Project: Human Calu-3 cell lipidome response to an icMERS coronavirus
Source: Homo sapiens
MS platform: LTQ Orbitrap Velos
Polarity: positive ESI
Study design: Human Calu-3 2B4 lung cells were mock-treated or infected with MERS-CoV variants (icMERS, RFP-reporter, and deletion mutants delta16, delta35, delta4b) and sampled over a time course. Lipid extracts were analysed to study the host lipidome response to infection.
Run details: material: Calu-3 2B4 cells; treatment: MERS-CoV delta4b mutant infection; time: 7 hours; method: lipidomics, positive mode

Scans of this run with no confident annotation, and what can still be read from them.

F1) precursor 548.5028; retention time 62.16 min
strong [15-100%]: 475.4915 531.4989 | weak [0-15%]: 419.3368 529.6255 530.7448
The ion is C35H66NO3+. A better scan would help confirm this.

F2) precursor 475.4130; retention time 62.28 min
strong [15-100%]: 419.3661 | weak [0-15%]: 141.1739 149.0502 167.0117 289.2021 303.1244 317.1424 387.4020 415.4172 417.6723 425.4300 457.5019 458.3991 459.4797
Best ion formula, uncertain: C31H55O3+. A better scan would help confirm this.

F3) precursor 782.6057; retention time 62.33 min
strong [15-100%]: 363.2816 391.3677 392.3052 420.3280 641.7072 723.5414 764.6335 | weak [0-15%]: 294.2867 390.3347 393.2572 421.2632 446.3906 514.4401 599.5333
The ion is C45H85NO7P+. A better scan would help confirm this.

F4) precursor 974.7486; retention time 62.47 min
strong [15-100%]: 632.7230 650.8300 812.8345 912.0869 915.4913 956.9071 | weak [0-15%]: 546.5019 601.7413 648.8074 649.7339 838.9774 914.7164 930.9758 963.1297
Best ion formula, uncertain: C54H104NO13+. A better scan would help confirm this. Much of the strong signal is not assigned to this ion.

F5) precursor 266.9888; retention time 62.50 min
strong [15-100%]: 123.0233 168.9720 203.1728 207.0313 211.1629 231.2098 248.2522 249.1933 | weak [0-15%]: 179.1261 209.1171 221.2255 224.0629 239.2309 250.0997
Likely inorganic or metal-containing ion. A better scan would help confirm this.

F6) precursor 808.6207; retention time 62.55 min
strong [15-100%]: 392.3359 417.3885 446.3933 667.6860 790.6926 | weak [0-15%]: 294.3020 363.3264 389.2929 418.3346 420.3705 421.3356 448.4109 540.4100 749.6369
The ion is C47H87NO7P+. A better scan would help confirm this.

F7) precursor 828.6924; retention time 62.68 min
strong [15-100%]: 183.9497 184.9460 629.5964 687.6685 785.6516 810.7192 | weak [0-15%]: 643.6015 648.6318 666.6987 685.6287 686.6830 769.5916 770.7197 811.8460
Best ion formula, uncertain: C48H94NO9+. A better scan would help confirm this. Much of the strong signal is not assigned to this ion.

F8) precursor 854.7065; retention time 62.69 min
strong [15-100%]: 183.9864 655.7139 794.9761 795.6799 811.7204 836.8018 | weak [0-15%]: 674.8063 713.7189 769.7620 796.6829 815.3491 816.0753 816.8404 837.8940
Best ion formula, uncertain: C50H96NO9+. Another ion of the same compound would help confirm this.

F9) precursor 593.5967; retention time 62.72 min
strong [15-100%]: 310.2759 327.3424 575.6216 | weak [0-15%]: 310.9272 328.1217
Ion C38H77N2O2+, likely [M+H]+ of C38H76N2O2; structure open. Much of the strong signal is not assigned to this ion.

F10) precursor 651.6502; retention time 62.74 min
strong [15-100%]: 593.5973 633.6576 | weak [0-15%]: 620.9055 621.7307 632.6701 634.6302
Likely inorganic or metal-containing ion.

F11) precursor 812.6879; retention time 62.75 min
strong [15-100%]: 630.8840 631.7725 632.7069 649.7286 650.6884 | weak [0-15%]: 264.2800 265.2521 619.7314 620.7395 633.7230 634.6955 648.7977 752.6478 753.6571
Best ion formula, uncertain: C48H92NO8+. The selected precursor is its M+2 isotope peak.

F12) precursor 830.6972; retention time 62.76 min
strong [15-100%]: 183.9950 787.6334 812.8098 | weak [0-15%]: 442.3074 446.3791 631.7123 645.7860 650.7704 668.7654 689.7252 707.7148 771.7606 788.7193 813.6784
Best ion formula, uncertain: C48H97NO7P+. A better scan would help confirm this. Much of the strong signal is not assigned to this ion.

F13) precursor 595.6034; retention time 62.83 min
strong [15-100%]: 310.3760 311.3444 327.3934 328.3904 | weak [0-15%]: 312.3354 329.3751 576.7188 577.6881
Best ion formula, uncertain: C38H77N2O2+. The selected precursor is its M+2 isotope peak.

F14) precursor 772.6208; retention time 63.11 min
strong [15-100%]: 184.0001 [C3H7NO6P+] 631.6766 712.6348 | weak [0-15%]: 184.8009 504.4321 508.4572 532.4305 711.5968 713.6465 729.6303 754.0114 754.7955 755.7767
Best ion formula, uncertain: C44H87NO7P+.

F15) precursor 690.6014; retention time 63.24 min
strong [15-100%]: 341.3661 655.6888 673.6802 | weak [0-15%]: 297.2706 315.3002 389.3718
The ion is C43H80NO5+. A better scan would help confirm this. Much of the strong signal is not assigned to this ion.

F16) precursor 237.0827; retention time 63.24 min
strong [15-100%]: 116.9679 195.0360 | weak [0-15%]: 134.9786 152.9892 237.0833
Likely calcium adduct ion: CaC8H21O3S+.

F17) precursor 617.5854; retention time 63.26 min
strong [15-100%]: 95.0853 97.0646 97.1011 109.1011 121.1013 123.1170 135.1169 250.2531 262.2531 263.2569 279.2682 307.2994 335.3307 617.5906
Low-mass fragments fit 135.1169 C10H15+, 123.1170 C9H15+, 121.1013 C9H13+, 109.1011 C8H13+, 97.1011 C7H13+, 97.0646 C6H9O+, 95.0853 C7H11+. No confident formula. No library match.

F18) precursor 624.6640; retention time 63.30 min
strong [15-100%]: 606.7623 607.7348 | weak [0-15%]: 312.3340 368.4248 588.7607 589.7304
Likely inorganic or metal-containing ion.

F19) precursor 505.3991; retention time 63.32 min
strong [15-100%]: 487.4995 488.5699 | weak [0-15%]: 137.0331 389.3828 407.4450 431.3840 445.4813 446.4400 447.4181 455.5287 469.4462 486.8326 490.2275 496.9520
Best ion formula, uncertain: C30H53N2O4+. A better scan would help confirm this.

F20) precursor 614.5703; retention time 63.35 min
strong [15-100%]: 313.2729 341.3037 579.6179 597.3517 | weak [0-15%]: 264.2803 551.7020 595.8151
Best ion formula, uncertain: C37H76NO5+. Much of the strong signal is not assigned to this ion.

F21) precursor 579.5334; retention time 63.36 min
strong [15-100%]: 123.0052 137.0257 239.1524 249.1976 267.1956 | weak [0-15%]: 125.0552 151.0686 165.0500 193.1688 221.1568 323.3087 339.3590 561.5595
The ion is C37H71O4+. A better scan would help confirm this.

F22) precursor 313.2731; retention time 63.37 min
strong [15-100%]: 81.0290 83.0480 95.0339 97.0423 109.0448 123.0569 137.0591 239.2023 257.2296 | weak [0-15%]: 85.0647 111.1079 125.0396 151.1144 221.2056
Best ion formula, uncertain: C19H37O3+. A better scan would help confirm this.

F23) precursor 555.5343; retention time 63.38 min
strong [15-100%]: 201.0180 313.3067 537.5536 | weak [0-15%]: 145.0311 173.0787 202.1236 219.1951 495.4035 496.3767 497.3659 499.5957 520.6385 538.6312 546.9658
Best ion formula, uncertain: C35H71O4+. A better scan would help confirm this.

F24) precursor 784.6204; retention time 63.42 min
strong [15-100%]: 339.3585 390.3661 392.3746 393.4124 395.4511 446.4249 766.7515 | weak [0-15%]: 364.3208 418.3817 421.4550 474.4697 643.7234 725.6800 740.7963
A weak lead: PE 40:1, C45H88NO8P, [M+H-H2O]+. Much of the strong signal is not assigned to this ion.

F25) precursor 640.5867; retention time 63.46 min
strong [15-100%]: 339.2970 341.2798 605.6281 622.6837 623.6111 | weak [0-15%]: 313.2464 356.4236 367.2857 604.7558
Best ion formula, uncertain: C39H78NO5+. A better scan would help confirm this. Much of the strong signal is not assigned to this ion.

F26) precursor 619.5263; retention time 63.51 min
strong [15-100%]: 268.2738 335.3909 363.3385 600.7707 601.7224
Best ion formula, uncertain: C37H72NaO5+. A better scan would help confirm this.

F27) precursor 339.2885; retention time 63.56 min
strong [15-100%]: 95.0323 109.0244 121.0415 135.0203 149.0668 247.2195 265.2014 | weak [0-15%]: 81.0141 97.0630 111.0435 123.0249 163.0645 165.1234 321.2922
Best ion formula, uncertain: C21H39O3+. A better scan would help confirm this. Much of the strong signal is not assigned to this ion.

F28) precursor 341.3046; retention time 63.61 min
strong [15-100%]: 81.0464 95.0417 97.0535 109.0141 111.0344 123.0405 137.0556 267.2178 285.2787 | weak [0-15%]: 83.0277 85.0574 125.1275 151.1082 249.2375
Best ion formula, uncertain: C21H41O3+.

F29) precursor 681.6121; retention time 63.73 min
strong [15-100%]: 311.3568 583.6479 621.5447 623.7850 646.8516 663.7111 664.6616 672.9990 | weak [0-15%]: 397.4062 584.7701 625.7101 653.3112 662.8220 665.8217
Likely inorganic or metal-containing ion.
